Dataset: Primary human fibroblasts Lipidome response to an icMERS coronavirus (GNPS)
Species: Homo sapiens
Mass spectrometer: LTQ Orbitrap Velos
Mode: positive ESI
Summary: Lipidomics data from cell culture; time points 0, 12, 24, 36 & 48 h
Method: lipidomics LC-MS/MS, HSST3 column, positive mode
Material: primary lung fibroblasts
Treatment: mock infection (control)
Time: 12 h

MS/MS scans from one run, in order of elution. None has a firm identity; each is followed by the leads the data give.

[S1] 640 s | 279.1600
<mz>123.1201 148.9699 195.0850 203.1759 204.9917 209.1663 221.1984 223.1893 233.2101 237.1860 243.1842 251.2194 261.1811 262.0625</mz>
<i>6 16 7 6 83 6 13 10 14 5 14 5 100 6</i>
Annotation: Ion formula C16H23O4+; adduct and structure open. This scan alone may not settle the call. Some main peaks are unassigned, so the spectrum may be mixed.

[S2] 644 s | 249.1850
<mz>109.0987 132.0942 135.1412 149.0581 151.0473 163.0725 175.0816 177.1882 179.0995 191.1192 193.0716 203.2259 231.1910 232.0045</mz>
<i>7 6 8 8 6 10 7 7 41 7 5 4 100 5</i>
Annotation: Ion formula C16H25O2+; adduct and structure open. This scan alone may not settle the call. Some main peaks are unassigned, so the spectrum may be mixed.

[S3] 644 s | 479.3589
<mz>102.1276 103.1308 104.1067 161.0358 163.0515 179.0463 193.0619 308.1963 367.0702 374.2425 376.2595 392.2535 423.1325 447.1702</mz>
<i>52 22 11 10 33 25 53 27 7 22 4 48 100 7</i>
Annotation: Low-mass fragments fit 104.1067 C5H14NO+, 102.1276 C6H16N+.

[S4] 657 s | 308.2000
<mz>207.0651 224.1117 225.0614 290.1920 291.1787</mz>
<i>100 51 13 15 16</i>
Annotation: Ion formula probably C21H26NO+. This scan alone may not settle the call. Some main peaks are unassigned, so the spectrum may be mixed.

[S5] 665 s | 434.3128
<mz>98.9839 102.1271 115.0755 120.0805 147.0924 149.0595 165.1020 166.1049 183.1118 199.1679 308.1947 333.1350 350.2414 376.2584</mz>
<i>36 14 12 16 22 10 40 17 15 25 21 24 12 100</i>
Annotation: Low-mass fragments fit 120.0805 C8H10N+, 102.1271 C6H16N+. Often a marker: 120.0805 (phenylalanine immonium); isomers are possible.

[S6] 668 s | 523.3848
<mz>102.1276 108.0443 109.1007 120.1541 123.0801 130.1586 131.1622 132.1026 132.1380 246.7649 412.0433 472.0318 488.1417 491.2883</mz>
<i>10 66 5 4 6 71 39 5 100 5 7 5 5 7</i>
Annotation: Low-mass fragments fit 132.1380 C7H18NO+, 132.1026 C6H14NO2+, 130.1586 C8H20N+, 102.1276 C6H16N+.

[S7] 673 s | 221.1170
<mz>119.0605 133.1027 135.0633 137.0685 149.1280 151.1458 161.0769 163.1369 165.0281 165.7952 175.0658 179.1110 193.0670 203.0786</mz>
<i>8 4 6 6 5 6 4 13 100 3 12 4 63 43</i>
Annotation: Ion formula C13H17O3+; adduct and structure open. This scan alone may not settle the call. Some main peaks are unassigned, so the spectrum may be mixed.

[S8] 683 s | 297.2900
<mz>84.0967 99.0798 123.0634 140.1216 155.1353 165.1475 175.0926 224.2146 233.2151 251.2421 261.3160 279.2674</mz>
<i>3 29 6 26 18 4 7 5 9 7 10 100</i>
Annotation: Ion formula C18H37N2O+; adduct and structure open. This scan alone may not settle the call. Some main peaks are unassigned, so the spectrum may be mixed.

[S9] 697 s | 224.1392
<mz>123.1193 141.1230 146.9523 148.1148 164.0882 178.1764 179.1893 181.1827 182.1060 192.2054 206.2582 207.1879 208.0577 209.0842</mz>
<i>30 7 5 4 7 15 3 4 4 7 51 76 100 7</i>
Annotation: Ion formula C11H18N3O2+; adduct and structure open. This scan alone may not settle the call. Some main peaks are unassigned, so the spectrum may be mixed.

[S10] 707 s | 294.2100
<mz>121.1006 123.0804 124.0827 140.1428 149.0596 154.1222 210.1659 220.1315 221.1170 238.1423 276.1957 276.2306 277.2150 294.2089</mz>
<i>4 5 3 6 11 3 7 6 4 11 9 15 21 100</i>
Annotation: Unassigned.

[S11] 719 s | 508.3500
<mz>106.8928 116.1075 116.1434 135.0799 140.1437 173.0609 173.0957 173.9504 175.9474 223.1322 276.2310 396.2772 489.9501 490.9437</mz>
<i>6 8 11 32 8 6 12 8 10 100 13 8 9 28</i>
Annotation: Low-mass fragments fit 140.1437 C9H18N+, 116.1434 C7H18N+, 116.1075 C6H14NO+.

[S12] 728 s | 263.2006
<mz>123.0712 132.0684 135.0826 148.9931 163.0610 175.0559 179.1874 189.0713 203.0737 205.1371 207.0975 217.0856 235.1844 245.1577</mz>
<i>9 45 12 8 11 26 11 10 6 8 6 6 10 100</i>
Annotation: Ion formula probably C17H27O2+. This scan alone may not settle the call. Some main peaks are unassigned, so the spectrum may be mixed.

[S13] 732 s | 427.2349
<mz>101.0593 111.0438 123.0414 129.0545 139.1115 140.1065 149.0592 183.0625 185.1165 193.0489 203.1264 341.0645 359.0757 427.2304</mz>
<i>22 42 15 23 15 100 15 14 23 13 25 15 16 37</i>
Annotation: Not annotated.

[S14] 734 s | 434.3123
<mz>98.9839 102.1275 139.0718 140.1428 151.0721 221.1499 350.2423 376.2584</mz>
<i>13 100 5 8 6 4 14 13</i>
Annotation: Low-mass fragments fit 140.1428 C9H18N+, 102.1275 C6H16N+.

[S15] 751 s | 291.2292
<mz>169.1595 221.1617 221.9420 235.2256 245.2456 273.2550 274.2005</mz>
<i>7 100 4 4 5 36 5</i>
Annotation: Ion formula C17H32NaO2+; adduct and structure open. This ion alone may not settle the call. Some main peaks are unassigned, so the spectrum may be mixed.

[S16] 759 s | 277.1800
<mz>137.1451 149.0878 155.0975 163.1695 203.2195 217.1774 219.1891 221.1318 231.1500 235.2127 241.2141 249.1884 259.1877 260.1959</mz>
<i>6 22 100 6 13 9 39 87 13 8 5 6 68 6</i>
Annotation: Ion formula C17H25O3+; adduct and structure open. This scan alone may not settle the call. Some main peaks are unassigned, so the spectrum may be mixed.

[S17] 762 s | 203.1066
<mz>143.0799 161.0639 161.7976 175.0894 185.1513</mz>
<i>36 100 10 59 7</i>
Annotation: Ion formula C13H15O2+; adduct and structure open. This scan alone may not settle the call. Some main peaks are unassigned, so the spectrum may be mixed.

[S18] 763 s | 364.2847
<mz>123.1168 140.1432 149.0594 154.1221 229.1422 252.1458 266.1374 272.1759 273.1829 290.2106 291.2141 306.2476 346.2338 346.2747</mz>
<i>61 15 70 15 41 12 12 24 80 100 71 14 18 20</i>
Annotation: Losses from the precursor: H2O to 346.2747. Ion formula probably C22H38NO3+. This scan alone may not settle the call.

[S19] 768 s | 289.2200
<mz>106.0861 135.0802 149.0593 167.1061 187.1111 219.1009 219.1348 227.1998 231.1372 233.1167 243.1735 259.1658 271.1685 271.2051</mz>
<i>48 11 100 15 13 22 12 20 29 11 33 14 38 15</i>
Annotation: Low-mass fragments fit 106.0861 C4H12NO2+.

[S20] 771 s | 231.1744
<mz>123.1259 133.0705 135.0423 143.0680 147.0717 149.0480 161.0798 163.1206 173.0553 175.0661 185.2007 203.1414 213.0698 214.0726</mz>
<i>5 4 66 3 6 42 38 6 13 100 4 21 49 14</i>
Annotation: Ion formula C16H23O+; adduct and structure open. This scan alone may not settle the call. Some main peaks are unassigned, so the spectrum may be mixed.

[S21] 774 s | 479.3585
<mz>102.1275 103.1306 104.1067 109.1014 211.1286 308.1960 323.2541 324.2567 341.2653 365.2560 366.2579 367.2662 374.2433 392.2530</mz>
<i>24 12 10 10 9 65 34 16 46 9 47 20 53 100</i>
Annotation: Low-mass fragments fit 109.1014 C8H13+, 104.1067 C5H14NO+, 102.1275 C6H16N+.

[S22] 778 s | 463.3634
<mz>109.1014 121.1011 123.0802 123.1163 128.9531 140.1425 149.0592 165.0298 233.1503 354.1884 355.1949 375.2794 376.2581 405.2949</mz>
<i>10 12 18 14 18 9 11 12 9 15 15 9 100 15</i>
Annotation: Low-mass fragments fit 140.1425 C9H18N+, 123.1163 C9H15+, 121.1011 C9H13+, 109.1014 C8H13+. Ranked ion formulas (unconfirmed): C26H47N4O3+ 0.08.

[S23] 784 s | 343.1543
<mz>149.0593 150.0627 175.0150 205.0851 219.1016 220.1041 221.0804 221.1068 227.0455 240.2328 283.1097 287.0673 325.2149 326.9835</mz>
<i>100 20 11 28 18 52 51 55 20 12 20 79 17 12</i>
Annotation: Probably not a sample metabolite as such: calcium adduct ion, CaC14H27N2O5+. Estimated probability 0.51.

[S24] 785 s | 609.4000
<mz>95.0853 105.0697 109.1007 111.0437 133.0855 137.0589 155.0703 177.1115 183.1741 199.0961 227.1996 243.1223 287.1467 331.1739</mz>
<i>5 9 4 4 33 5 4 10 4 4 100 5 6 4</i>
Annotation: Low-mass fragments fit 105.0697 C8H9+, 95.0853 C7H11+. Ranked ion formulas (unconfirmed): C34H57O9+ 0.16.

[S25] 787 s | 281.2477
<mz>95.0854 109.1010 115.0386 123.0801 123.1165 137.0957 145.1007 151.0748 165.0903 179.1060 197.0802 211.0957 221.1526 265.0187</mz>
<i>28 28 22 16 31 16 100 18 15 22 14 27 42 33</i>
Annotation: Ion formula probably C18H33O2+. Estimated probability 0.86.

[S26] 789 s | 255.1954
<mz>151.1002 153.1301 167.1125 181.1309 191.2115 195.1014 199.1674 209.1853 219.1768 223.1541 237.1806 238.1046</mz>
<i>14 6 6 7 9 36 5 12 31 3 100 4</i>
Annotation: C15H27O3+; most likely C15H26O3 as [M+H]+. No structure assigned. Some main peaks are unassigned, so the spectrum may be mixed.

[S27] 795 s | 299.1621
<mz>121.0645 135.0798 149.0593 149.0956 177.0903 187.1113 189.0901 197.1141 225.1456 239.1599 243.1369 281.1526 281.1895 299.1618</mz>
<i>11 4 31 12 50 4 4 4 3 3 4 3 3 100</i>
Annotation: Ranked ion formulas (unconfirmed): C19H23O3+ 0.88. Under C19H23O3+: fragment formulas: 177.0903 C11H13O2+, 149.0956 C10H13O+, 149.0593 C9H9O2+. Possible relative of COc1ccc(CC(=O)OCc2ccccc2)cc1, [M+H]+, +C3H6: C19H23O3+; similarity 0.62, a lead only.

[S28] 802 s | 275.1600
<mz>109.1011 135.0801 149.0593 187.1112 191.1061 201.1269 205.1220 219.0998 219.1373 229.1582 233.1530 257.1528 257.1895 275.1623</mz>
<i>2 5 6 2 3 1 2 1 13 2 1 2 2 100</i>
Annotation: Low-mass fragments fit 109.1011 C8H13+.

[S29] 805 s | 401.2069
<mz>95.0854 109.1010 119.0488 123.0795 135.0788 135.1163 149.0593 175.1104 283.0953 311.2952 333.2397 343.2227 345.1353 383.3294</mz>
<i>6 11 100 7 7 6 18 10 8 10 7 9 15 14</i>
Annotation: Ion formula probably C22H29N2O5+. Estimated probability 0.53.
